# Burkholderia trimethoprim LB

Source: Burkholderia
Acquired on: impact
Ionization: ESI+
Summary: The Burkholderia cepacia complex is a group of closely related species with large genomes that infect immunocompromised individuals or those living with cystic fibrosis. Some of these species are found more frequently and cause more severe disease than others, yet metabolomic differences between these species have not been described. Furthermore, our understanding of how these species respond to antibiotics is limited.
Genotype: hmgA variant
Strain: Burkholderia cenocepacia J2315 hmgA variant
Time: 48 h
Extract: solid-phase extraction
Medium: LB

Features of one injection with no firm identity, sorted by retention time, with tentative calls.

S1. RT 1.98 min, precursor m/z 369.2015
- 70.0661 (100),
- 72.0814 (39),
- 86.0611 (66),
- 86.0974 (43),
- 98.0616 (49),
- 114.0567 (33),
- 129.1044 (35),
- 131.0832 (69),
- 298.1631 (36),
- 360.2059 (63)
Low-mass fragments fit 86.0974 C5H12N+, 86.0611 C4H8NO+, 72.0814 C4H10N+, 70.0661 C4H8N+. Often a marker: 86.0974 (leucine or isoleucine immonium), 70.0661 (proline immonium); isomers are possible. No confident formula. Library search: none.

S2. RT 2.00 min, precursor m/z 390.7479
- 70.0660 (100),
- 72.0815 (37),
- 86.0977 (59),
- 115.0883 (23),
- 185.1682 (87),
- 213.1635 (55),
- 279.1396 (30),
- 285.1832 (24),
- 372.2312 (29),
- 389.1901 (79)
Low-mass fragments fit 86.0977 C5H12N+, 72.0815 C4H10N+, 70.0660 C4H8N+. Often a marker: 86.0977 (leucine or isoleucine immonium), 70.0660 (proline immonium); isomers are possible. No confident formula. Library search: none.

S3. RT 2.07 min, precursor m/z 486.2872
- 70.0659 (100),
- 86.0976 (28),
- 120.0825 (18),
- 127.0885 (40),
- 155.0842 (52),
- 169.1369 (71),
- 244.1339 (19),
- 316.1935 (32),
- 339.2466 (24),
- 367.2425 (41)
Low-mass fragments fit 86.0976 C5H12N+, 70.0659 C4H8N+. Often a marker: 86.0976 (leucine or isoleucine immonium), 70.0659 (proline immonium); isomers are possible. No confident formula. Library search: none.

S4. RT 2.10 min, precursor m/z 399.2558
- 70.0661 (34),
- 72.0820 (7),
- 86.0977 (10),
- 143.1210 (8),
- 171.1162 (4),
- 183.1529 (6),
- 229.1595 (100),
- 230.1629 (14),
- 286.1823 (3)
Tentatively CCC(C)C(NC(=O)C1CCCN1C(=O)C(NC(=O)C(C)N)C(C)C)C(=O)O or a related isomer (C19H34N4O5, [M+H]+).
Peaks: 70.0661 C4H8N+; 72.0820 C4H10N+; 86.0977 C5H12N+; 171.1162 C13H15+
Candidates for C19H34N4O5 [M+H]+, with the chance of each: CCC(C)C(NC(=O)C1CCCN1C(=O)C(NC(=O)C(C)N)C(C)C)C(=O)O (36%); CC(C)CC(NC(=O)C1CCCN1C(=O)C(NC(=O)C(C)N)C(C)C)C(=O)O (in silico) (3%); other (61%)

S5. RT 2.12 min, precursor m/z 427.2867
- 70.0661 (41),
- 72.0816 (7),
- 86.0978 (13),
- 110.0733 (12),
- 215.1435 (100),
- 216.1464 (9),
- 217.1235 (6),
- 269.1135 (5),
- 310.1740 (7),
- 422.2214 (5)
Ion C21H39N4O5+, likely [M+H]+ of C21H38N4O5; structure open. Likely class: Polypeptides. This scan alone may not settle the call.
Peaks: 70.0661 C4H8N+; 72.0816 C4H10N+; 86.0978 C5H12N+; 215.1435 C15H19O+; 217.1235 C14H17O2+; 269.1135 C12H17N2O5+; 310.1740 C15H24N3O4+

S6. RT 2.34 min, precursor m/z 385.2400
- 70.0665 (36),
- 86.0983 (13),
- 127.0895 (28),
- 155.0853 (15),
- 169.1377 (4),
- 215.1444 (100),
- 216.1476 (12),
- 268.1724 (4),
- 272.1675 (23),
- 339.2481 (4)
Low-mass fragments fit 155.0853 C12H11+, 70.0665 C4H8N+. Often a marker: 70.0665 (proline immonium); isomers are possible. No confident formula. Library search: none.

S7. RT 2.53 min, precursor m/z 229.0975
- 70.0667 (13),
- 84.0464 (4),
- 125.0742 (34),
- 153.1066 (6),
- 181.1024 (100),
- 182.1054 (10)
Ion formula probably C13H13N2O2+. The call may need more than this one scan. Some main peaks are unassigned, so the spectrum may be mixed.

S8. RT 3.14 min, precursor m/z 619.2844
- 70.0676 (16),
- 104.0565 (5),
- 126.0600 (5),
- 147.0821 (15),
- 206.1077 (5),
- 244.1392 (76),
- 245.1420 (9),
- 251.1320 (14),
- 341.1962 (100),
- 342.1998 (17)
Ion C29H43N6O7S+, likely [M+H]+ of C29H42N6O7S; structure open. This scan alone may not settle the call.
Peaks: 206.1077 C6H16N5OS+; 244.1392 C9H18N5O3+
Candidates for C29H42N6O7S [M+H]+, with the chance of each: CSCCC(N)C(=O)NC(Cc1ccccc1)C(=O)N1CCCC1C(=O)N1CCCC1C(=O)NC(CCC(N)=O)C(=O)O (in silico) (15%); other (85%)

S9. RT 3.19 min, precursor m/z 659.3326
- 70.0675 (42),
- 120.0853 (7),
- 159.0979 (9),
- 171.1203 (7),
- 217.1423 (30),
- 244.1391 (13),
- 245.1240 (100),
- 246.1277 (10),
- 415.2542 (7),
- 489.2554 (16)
Tentatively CC(NC(=O)C(N)C(C)C)C(=O)N1CCCC1C(=O)NC(Cc1ccccc1)C(=O)N1CCCC1C(=O)NC(CCC(=O)O)C(=O)O or a related isomer (C32H46N6O9, [M+H]+). This scan alone may not settle the call.
Peaks: 244.1391 C9H18N5O3+; 245.1240 C9H17N4O4+
Candidates for C32H46N6O9 [M+H]+, with the chance of each: CC(NC(=O)C(N)C(C)C)C(=O)N1CCCC1C(=O)NC(Cc1ccccc1)C(=O)N1CCCC1C(=O)NC(CCC(=O)O)C(=O)O (59%); other (41%)

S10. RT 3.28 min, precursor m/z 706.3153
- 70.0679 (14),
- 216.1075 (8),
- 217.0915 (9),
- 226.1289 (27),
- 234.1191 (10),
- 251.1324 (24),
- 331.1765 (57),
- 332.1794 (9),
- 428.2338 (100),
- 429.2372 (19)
Ion formula probably C32H48N7O9S+. This scan alone may not settle the call.
Peaks: 216.1075 C7H14N5O3+; 234.1191 C7H16N5O4+
Candidates for C32H47N7O9S [M+H]+, with the chance of each: CSCCC(N)C(=O)NC(Cc1ccccc1)C(=O)N1CCCC1C(=O)N1CCCC1C(=O)NC(CCC(N)=O)C(=O)NC(CO)C(=O)O (in silico) (12%); other (88%)

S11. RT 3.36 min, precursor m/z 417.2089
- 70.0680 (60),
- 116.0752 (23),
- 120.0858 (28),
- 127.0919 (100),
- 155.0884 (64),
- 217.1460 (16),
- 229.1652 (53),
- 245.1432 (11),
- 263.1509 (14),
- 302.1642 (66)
Ion formula probably C21H29N4O5+. This scan alone may not settle the call. Some main peaks are unassigned, so the spectrum may be mixed.

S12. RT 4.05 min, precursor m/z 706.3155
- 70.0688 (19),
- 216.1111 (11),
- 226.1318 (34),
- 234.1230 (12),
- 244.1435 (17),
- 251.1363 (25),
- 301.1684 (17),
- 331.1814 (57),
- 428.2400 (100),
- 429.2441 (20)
Ion formula probably C32H48N7O9S+. This scan alone may not settle the call.
Peaks: 234.1230 C12H16N3O2+; 244.1435 C14H18N3O+

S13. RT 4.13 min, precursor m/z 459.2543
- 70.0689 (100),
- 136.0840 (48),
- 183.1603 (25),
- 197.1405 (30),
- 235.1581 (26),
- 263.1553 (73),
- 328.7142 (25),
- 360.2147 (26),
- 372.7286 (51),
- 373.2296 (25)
Ion formula probably C22H32N7O4+. What was isolated is the M+1 isotope of that ion.

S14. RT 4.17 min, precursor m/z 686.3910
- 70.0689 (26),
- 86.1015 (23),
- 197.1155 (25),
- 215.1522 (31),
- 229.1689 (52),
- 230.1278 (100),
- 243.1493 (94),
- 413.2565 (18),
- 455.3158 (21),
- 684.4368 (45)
Tentatively CCC(C)C(NC(=O)C1CCCN1C(=O)C(Cc1ccccc1)NC(=O)C1CCCN1C(=O)CNC(=O)C(N)CCCNC(=N)N)C(=O)O or a related isomer (C33H51N9O7, [M+H]+). This scan alone may not settle the call.
Peaks: 215.1522 C14H19N2+; 230.1278 C13H16N3O+; 243.1493 C15H19N2O+
Candidates for C33H51N9O7 [M+H]+, with the chance of each: CCC(C)C(NC(=O)C1CCCN1C(=O)C(Cc1ccccc1)NC(=O)C1CCCN1C(=O)CNC(=O)C(N)CCCNC(=N)N)C(=O)O (34%); other (66%)

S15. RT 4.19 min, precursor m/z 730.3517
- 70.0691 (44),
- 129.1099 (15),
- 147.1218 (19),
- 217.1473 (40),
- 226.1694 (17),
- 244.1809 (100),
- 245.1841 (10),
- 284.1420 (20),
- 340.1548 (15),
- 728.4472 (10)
Ion formula probably C35H52N7O8S+. This scan alone may not settle the call.
Peaks: 217.1473 C9H21N4S+; 244.1809 C15H22N3+

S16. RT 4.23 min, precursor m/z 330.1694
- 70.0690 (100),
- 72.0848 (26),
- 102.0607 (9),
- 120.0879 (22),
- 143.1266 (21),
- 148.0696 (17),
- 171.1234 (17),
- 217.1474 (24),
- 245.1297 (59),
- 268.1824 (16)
Ion formula probably C19H24NO4+. Some main peaks are unassigned, so the spectrum may be mixed.

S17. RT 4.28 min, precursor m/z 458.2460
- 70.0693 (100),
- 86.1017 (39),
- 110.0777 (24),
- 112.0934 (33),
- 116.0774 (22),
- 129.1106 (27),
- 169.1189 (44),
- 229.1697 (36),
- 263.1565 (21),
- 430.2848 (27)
Ion formula probably C22H32N7O4+. This scan alone may not settle the call.

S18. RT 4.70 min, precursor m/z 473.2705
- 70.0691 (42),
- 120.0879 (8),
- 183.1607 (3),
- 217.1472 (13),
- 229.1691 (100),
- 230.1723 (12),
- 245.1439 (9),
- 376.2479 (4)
Ion C25H37N4O5+, likely [M+H]+ of C25H36N4O5; structure open. This scan alone may not settle the call.
Candidates for C25H36N4O5 [M+H]+, with the chance of each: CC(C)CC(NC(=O)C(Cc1ccccc1)NC(=O)C1CCCN1C(=O)C1CCCN1)C(=O)O (in silico) (11%); CCC(C)C(NC(=O)C(Cc1ccccc1)NC(=O)C1CCCN1C(=O)C1CCCN1)C(=O)O (in silico) (5%); other (84%)

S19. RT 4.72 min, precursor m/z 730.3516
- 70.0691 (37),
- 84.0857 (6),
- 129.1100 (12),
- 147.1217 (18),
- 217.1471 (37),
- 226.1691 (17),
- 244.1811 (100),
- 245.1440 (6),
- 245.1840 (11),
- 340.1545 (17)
Ion formula probably C35H52N7O8S+. This scan alone may not settle the call.
Peaks: 217.1471 C9H21N4S+; 244.1811 C15H22N3+

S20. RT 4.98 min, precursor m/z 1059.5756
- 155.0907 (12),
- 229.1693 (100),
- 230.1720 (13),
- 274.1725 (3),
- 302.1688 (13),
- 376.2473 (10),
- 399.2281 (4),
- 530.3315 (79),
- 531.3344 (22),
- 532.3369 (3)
Ion formula C54H79N10O12+; adduct and structure open. This scan alone may not settle the call.
Candidates for C27H39N5O6 [2M+H]+, with the chance of each: CCC(C)C(NC(=O)C1CCCN1C(=O)C(Cc1ccccc1)NC(=O)C1CCCN1C(=O)CN)C(=O)O (30%); CC(C)CC(NC(=O)C1CCCN1C(=O)C(Cc1ccccc1)NC(=O)C1CCCN1C(=O)CN)C(=O)O (16%); other (54%)

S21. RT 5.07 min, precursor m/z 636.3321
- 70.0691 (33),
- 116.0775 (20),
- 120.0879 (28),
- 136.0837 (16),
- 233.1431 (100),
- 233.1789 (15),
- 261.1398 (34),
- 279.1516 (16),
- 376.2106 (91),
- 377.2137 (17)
Ion C34H46N5O7+, likely [M+H]+ of C34H45N5O7; structure open. This scan alone may not settle the call.
Peaks: 261.1398 C18H17N2+

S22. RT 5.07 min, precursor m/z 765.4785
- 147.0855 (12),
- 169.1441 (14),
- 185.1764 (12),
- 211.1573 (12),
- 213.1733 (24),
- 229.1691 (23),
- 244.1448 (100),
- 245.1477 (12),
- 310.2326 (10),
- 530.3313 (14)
Ion formula probably C37H65N8O9+. This scan alone may not settle the call.
Peaks: 169.1441 C8H17N4+; 185.1764 C9H21N4+; 244.1448 C14H18N3O+

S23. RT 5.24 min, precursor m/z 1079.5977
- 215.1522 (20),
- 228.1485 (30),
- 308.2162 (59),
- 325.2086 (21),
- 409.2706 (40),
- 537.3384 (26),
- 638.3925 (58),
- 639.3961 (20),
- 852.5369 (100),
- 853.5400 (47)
Ion C49H83N12O15+, likely [M+H]+ of C49H82N12O15; structure open. Likely class: Polypeptides. This scan alone may not settle the call.
Peaks: 215.1522 C14H19N2+; 228.1485 C14H18N3+
Candidates for C49H82N12O15 [M+H]+, with the chance of each: CCC(C)C(NC(=O)C(N)CC(N)=O)C(=O)N1CCCC1C(=O)N1CCCC1C(=O)NC(CC(C)C)C(=O)NC(C(=O)NC(CCC(N)=O)C(=O)NC(C(=O)N1CCCC1C(=O)NC(C(=O)O)C(C)C)C(C)O)C(C)O (18%); other (82%)

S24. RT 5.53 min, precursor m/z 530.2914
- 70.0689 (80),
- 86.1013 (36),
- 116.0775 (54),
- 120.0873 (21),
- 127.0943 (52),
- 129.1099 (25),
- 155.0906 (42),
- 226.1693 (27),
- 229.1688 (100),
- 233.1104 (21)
Ion formula probably C27H40N5O6+. This scan alone may not settle the call.

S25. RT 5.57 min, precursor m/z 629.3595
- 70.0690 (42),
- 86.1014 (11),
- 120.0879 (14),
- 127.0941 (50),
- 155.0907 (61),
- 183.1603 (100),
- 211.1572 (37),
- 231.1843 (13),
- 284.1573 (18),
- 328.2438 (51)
Ion formula probably C32H49N6O7+. This scan alone may not settle the call.
Peaks: 231.1843 C15H23N2+; 284.1573 C8H22N5O6+
Candidates for C32H48N6O7 [M+H]+, with the chance of each: CCC(C)C(NC(=O)C1CCCN1C(=O)C(Cc1ccccc1)NC(=O)C1CCCN1C(=O)CN)C(=O)NC(C(=O)O)C(C)C (24%); CC(C)CC(NC(=O)C1CCCN1C(=O)C(Cc1ccccc1)NC(=O)C1CCCN1C(=O)CN)C(=O)NC(C(=O)O)C(C)C (in silico) (4%); other (72%)

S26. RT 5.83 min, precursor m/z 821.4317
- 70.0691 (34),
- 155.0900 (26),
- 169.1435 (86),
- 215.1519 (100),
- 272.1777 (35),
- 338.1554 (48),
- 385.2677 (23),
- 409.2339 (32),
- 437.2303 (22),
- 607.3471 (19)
Ion C38H61N8O12+, likely [M+H]+ of C38H60N8O12; structure open. This scan alone may not settle the call.
Peaks: 169.1435 C8H17N4+
Candidates for C38H60N8O12 [M+H]+, with the chance of each: CC(C)CC(NC(=O)C(NC(=O)C1CCCN1C(=O)C(CCC(=O)O)NC(=O)C1CCC(=O)N1)C(C)C)C(=O)NCC(=O)N1CCCC1C(=O)NC(C(=O)O)C(C)C (in silico) (14%); other (86%)

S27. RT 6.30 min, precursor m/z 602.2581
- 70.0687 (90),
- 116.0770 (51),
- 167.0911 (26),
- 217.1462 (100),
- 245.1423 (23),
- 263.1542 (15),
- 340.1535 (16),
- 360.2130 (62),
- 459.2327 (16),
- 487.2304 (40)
Ion C29H40N5O7S+, likely [M+H]+ of C29H39N5O7S; structure open. Likely class: Polypeptides. This scan alone may not settle the call.
Peaks: 245.1423 C10H21N4OS+; 459.2327 C25H35N2O4S+
Candidates for C29H39N5O7S [M+H]+, with the chance of each: CSCCC(NC(=O)C1CCC(=O)N1)C(=O)N1CCCC1C(=O)NC(Cc1ccccc1)C(=O)N1CCCC1C(=O)O (in silico) (14%); other (86%)

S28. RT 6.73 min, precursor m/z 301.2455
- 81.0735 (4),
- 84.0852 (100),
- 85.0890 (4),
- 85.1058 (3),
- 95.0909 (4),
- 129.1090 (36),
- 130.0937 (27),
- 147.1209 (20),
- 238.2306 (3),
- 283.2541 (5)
Ion formula probably C16H33N2O3+. This scan alone may not settle the call. Some main peaks are unassigned, so the spectrum may be mixed.

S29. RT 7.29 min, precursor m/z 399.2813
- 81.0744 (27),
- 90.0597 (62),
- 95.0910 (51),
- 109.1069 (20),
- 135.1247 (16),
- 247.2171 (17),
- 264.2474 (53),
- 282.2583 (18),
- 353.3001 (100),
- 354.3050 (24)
Ion formula probably C21H39N2O5+. This scan alone may not settle the call.

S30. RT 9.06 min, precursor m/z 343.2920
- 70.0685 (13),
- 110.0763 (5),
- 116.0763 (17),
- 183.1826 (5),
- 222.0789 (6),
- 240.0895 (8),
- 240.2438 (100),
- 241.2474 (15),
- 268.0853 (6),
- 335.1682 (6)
Ion formula probably C19H39N2O3+. This scan alone may not settle the call.

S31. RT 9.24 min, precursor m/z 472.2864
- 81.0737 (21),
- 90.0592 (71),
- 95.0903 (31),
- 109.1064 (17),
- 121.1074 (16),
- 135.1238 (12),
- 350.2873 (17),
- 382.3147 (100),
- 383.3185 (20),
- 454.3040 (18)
Ion formula probably C24H42NO8+. This scan alone may not settle the call. Some main peaks are unassigned, so the spectrum may be mixed.

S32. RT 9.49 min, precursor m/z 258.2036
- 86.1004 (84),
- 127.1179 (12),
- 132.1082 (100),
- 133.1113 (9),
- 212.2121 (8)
Ion formula probably C14H28NO3+. This scan alone may not settle the call. Some main peaks are unassigned, so the spectrum may be mixed.

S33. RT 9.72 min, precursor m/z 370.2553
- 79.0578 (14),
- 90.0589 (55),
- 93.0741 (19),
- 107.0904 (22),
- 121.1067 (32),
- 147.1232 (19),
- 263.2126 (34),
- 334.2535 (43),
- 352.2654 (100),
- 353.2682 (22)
Ion formula probably C20H36NO5+. This scan alone may not settle the call. Some main peaks are unassigned, so the spectrum may be mixed.

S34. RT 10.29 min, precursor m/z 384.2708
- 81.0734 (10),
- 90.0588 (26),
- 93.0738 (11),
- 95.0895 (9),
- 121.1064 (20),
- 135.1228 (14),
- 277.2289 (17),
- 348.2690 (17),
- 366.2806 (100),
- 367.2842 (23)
Ion formula probably C21H38NO5+. This scan alone may not settle the call. Some main peaks are unassigned, so the spectrum may be mixed.
